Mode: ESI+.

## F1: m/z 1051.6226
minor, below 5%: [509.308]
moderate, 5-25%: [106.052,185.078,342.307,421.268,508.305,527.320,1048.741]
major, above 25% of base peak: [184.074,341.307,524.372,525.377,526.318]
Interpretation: Tentative composition C48H97N2O18P2+. Much of the strong signal is not assigned to this ion. Elutes at 7.3 min.

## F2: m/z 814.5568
minor, below 5%: [460.249]
moderate, 5-25%: [104.107 [C5H14NO+],518.258,520.330]
major, above 25% of base peak: [459.244,518.317,519.311]
Interpretation: Tentative composition C44H81NO10P+. A better scan would help confirm this. Elutes at 6.8 min.

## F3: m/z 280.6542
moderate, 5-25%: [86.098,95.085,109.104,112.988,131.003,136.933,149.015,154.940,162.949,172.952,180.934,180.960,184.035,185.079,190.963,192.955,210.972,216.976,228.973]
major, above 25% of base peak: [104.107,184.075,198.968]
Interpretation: Likely inorganic or metal-containing ion. A better scan would help confirm this. Elutes at 6.9 min.

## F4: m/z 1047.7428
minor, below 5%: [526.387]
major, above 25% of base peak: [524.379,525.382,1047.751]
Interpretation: Tentative composition C52H109N2O14P2+. A better scan would help confirm this. Much of the strong signal is not assigned to this ion. Elutes at 7.4 min.

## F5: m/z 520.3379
moderate, 5-25%: [104.106 [C5H14NO+],125.000 [C2H6O4P+],185.077,314.276,459.245]
major, above 25% of base peak: [146.981,184.073 [C5H15NO4P+],313.273 [C19H37O3+]]
Interpretation: Tentatively the lipid LPC 18:2 (C26H50NO7P, [M+H]+). Elutes at 6.6 min.

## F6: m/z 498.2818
minor, below 5%: [95.083,280.267]
moderate, 5-25%: [88.039 [C3H6NO2+],98.983 [H4O4P+],106.050 [C3H8NO3+],155.010 [C3H8O5P+],173.019 [C3H10O6P+],184.074,239.234 [C16H31O+],314.276,326.265 [C19H36NO3+]]
major, above 25% of base peak: [313.271 [C19H37O3+]]
Interpretation: Likely the lipid LPS 16:0 (C22H44NO9P, [M+H]+). Elutes at 6.5 min.

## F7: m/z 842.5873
minor, below 5%: [461.235,487.173]
moderate, 5-25%: [146.964,146.986,184.074,341.297,488.230,488.273,488.320,548.253,548.297 [C26H47NO9P+],548.330 [C27H51NO8P+]]
major, above 25% of base peak: [487.265 [C21H44O10P+],546.334 [C24H53NO10P+],547.332,547.375 [C29H56O7P+]]
Interpretation: Tentative composition C46H85NO10P+. A better scan would help confirm this. Elutes at 7.3 min.

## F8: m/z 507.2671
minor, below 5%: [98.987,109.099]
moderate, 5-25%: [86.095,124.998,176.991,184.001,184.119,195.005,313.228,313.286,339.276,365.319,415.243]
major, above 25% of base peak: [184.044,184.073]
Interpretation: Small ions: 86.095 C5H12N+. Candidate ion formulas, none certain: C24H40N2NaO8+ (score 0.12, explains 90%). Elutes at 6.9 min.

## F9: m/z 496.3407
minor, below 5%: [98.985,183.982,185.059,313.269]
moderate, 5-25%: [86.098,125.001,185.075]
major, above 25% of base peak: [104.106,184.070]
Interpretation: Ion formula C24H51NO7P+; adduct and structure open. A better scan would help confirm this. Elutes at 7.1 min.

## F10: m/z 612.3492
minor, below 5%: [95.043,265.246,276.054,541.312 [C25H50O10P+ (loss of C3H5NO)]]
moderate, 5-25%: [122.058 [C7H8NO+],140.069 [C7H10NO2+],159.080,176.089,220.036 [C7H11NO5P+],294.071,340.290,540.303 [C28H47NO7P+ (loss of H8O4)],558.319 [C28H49NO8P+ (loss of 3 H2O)],559.315]
major, above 25% of base peak: [158.078,339.286 [C21H39O3+]]
Interpretation: Tentative composition C28H55NO11P+. A better scan would help confirm this. Elutes at 6.6 min.

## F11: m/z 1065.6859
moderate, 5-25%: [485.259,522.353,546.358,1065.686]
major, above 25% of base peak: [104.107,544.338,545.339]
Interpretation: Ion formula C52H104N2NaO14P2+; adduct and structure open. Much of the strong signal is not assigned to this ion. Elutes at 6.8 min.

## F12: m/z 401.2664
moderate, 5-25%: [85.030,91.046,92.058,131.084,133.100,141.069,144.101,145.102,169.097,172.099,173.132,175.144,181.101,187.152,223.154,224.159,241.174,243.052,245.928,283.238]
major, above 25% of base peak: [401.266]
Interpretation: Ion formula C23H38NaO4+; adduct and structure open. Another ion of the same compound would help confirm this. Elutes at 7.8 min.

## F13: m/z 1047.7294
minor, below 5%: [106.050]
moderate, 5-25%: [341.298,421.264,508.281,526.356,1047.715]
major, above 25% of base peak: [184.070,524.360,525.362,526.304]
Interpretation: Ion formula C52H109N2O14P2+; adduct and structure open. Much of the strong signal is not assigned to this ion. Elutes at 7.3 min.

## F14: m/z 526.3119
minor, below 5%: [137.127,155.000,354.279 [C17H41NO4P+]]
moderate, 5-25%: [95.082,97.100 [C7H13+],98.984 [H4O4P+],109.094,121.100 [C9H13+],184.065,185.075,267.256,285.249,285.274,308.296 [C20H38NO+],339.299,341.246,342.267,343.305,354.312]
major, above 25% of base peak: [341.300,342.308]
Interpretation: Likely the lipid LPS 18:0 (C24H48NO9P, [M+H]+). Elutes at 7.1 min.

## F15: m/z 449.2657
moderate, 5-25%: [81.073,82.072,91.053 [C7H7+],93.068 [C7H9+],95.086 [C7H11+],105.070 [C8H9+],107.084 [C8H11+],109.097,121.101 [C9H13+],123.093,123.117 [C9H15+],133.102 [C10H13+],135.118 [C10H15+],149.132 [C11H17+],165.128 [C11H17O+],168.995,171.016,187.033,263.233,337.263]
major, above 25% of base peak: [113.000 [CH6O4P+],169.022]
Interpretation: Tentatively CCCCCC=CCC=CCCCCCCCC(=O)OCC(O)COP(=O)(O)OC or a related isomer (C22H41O7P, [M+H]+). A better scan would help confirm this. Elutes at 7.1 min.
Ranked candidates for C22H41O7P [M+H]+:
- 0.54 CCCCCC=CCC=CCCCCCCCC(=O)OCC(O)COP(=O)(O)OC
- 0.46 other

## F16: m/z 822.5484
minor, below 5%: [509.309]
moderate, 5-25%: [106.050 [C3H8NO3+],155.009 [C3H8O5P+],260.053,267.270 [C18H35O+],354.301 [C21H40NO3+],422.278,508.304 [C24H47NO8P+],526.315 [C24H49NO9P+],527.314]
major, above 25% of base peak: [341.304 [C21H41O3+],342.306,421.270]
Interpretation: Tentative composition C42H81NO12P+. A better scan would help confirm this. Elutes at 7.2 min.

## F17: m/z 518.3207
minor, below 5%: [199.028]
moderate, 5-25%: [104.104,124.995,185.072,459.235,459.273]
major, above 25% of base peak: [184.071 [C5H15NO4P+]]
Interpretation: Likely the lipid LPC 18:3 (C26H48NO7P, [M+H]+). Elutes at 7.0 min.

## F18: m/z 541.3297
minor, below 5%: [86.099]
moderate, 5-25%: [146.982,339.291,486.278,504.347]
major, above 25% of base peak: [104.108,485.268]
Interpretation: Losses from the precursor: C4H8 to 485.268. Small ions: 104.108 C5H14NO+. Possible markers: 104.108 (choline). Elutes at 6.9 min.

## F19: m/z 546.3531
moderate, 5-25%: [86.095 [C5H12N+],109.101 [C8H13+],120.965,185.067,189.984,207.998 [C3H8NNaO6P+],285.275,342.305,381.304,421.195,443.260,462.271,477.225,478.234,488.272 [C22H44NNaO7P+ (loss of C4H10)],495.223]
major, above 25% of base peak: [146.983 [C4H4O4P+],184.072,195.001 [C3H9NaO6P+],341.303 [C21H41O3+],461.260 [C21H43NaO7P+ (loss of C5H11N)],487.278 [C23H45NaO7P+ (loss of C3H9N)]]
Interpretation: Likely the lipid LPC 18:0 (C26H54NO7P, [M+Na]+). Elutes at 7.3 min.

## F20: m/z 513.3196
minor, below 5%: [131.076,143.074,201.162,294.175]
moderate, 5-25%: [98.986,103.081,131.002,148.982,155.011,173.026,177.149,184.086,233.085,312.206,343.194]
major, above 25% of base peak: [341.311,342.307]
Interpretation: Ion formula C24H50O9P+; adduct and structure open. A better scan would help confirm this. Elutes at 7.7 min.

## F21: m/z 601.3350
minor, below 5%: [95.082,267.262,335.067]
moderate, 5-25%: [98.984 [H4O4P+],155.008,342.307,343.307]
major, above 25% of base peak: [341.301 [C21H41O3+]]
Interpretation: Likely the lipid LPI 18:0 (C27H53O12P, [M+H]+). Elutes at 7.1 min.

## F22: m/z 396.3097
major, above 25% of base peak: [81.070 [C6H9+],91.054 [C7H7+],93.070 [C7H9+],95.086 [C7H11+],105.070 [C8H9+],107.085 [C8H11+],109.099,117.069 [C9H9+],119.088,121.101 [C9H13+],129.067,131.085 [C10H11+],133.100 [C10H13+],143.086 [C11H11+],145.099 [C11H13+],157.099 [C12H13+],171.118,175.148 [C13H19+],189.162 [C14H21+],199.147 [C15H19+],203.180 [C15H23+],269.226 [C20H29+]]
Interpretation: Tentatively the lipid MG 20:4 (C23H38O4, [M+NH4]+). Elutes at 7.8 min.

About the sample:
Organism or sample type: Mus musculus
MS platform: maXis
Preparation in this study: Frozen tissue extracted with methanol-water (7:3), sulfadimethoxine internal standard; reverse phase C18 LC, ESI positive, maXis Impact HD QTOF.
Run details: method: C18 reverse phase, ESI positive, maXis Impact HD; background: antibiotic treated (ampicillin, vancomycin, neomycin, metronidazole); extract: methanol-water (7:3); health: healthy; treatment: gavage of phenylalanocholic, leucocholic and tyrosocholic acid mix; material: duodenum
Study: Antibiotic Mice All Tissue
Repository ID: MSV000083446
